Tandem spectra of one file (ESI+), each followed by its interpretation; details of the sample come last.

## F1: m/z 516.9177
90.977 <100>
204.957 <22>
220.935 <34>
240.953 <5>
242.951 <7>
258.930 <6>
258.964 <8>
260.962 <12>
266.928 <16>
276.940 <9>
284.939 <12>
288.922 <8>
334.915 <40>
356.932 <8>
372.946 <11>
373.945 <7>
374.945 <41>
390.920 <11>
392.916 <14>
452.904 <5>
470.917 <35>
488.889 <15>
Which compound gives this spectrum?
Reads as inorganic or metal-containing ion. (p = 0.80). Elutes at 0.6 min.

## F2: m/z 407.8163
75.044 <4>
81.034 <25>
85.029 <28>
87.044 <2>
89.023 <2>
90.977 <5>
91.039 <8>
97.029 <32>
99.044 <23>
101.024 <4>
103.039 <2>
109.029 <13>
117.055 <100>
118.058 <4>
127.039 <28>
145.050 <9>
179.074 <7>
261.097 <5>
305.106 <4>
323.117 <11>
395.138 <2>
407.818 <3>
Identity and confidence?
By mass alone: 145.050 C6H9O4+, 127.039 C6H7O3+, 117.055 C5H9O3+, 109.029 C6H5O2+, 99.044 C5H7O2+, 97.029 C5H5O2+, 91.039 C3H7O3+, 85.029 C4H5O2+, 81.034 C5H5O+. No confident formula. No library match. Elutes at 0.6 min.

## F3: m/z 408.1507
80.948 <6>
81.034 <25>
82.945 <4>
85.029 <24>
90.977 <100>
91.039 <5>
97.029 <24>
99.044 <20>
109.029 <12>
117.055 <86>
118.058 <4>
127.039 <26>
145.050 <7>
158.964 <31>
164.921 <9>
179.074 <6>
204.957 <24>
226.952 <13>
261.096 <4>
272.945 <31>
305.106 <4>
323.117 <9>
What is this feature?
By mass alone: 145.050 C6H9O4+, 127.039 C6H7O3+, 117.055 C5H9O3+, 109.029 C6H5O2+, 99.044 C5H7O2+, 97.029 C5H5O2+, 91.039 C3H7O3+, 85.029 C4H5O2+, 81.034 C5H5O+. No confident formula. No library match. Elutes at 0.6 min.

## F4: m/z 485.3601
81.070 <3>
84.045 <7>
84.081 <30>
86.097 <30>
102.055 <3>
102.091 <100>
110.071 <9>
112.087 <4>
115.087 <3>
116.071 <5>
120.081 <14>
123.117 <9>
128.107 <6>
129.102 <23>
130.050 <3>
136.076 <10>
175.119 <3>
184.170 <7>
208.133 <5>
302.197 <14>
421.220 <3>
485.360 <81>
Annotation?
By mass alone: 136.076 C8H10NO+, 129.102 C6H13N2O+, 128.107 C7H14NO+, 123.117 C9H15+, 120.081 C8H10N+, 116.071 C5H10NO2+, 110.071 C5H8N3+, 102.091 C5H12NO+, 86.097 C5H12N+, 84.081 C5H10N+, 84.045 C4H6NO+. Often a marker: 86.097 (leucine or isoleucine immonium), 84.081 (lysine or pipecolate immonium); isomers are possible. Ranked ion formulas (unconfirmed): C27H45N6O2+ (92% of fragment height). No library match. Elutes at 0.7 min.

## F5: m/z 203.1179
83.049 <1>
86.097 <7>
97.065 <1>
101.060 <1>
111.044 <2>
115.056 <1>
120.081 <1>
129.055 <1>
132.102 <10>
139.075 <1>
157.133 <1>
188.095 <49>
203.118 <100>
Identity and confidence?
Likely formula C12H14N2O ([M+H]+, ion C12H15N2O+). (p = 0.84). Elutes at 1.8 min.
Peak assignments: 188.095: C11H12N2O+• | 203.118: precursor

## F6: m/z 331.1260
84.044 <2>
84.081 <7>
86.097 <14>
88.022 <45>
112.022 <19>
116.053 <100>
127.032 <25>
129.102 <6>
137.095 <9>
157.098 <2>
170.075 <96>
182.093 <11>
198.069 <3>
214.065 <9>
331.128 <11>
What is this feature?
Ion formula probably C15H20N2NaO5+. Another ion of the same compound would help confirm this. Some main peaks are unassigned, so the spectrum may be mixed. Elutes at 2.1 min.

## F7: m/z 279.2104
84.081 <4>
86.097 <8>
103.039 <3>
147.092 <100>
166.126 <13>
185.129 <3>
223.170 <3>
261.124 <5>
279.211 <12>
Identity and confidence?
By mass alone: 86.097 C5H12N+. No confident formula. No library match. Elutes at 2.9 min.

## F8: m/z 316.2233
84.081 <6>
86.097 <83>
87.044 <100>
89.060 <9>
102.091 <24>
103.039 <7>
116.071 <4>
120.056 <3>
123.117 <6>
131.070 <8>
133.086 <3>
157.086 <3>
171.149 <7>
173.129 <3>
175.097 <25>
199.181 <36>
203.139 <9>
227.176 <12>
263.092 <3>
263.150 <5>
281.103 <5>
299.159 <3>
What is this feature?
Ion formula probably C15H30N3O4+. This spectrum alone may not be enough to confirm it. (p = 0.80). Elutes at 3.0 min.
Peak assignments: 84.081: C5H10N+ | 86.097: C5H12N+ | 87.044: C4H7O2+ | 102.091: C5H12NO+ | 103.039: C4H7O3+ | 116.071: C5H10NO2+ | 123.117: C9H15+ (loss of C6H15N3O4) | 131.070: C6H11O3+ (loss of C9H19N3O) | 171.149: C9H19N2O+ (loss of C6H11NO3) | 175.097: C8H15O4+ (loss of C7H15N3) | 199.181: C11H23N2O+ (loss of C4H7NO3) | 203.139: C9H19N2O3+ (loss of C6H11NO) | 227.176: C12H23N2O2+ (loss of C3H7NO2)

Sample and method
Source given for the study: environmental samples
MS platform: Q Exactive
Study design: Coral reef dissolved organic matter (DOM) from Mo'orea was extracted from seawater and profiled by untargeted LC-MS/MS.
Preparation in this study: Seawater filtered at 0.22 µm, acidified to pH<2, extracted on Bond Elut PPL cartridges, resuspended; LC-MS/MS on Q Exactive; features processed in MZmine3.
Material: seawater DOM (PPL extract)
Method: Q Exactive LC-MS/MS, PPL extract
Setting: coral reef, Mo'orea
Data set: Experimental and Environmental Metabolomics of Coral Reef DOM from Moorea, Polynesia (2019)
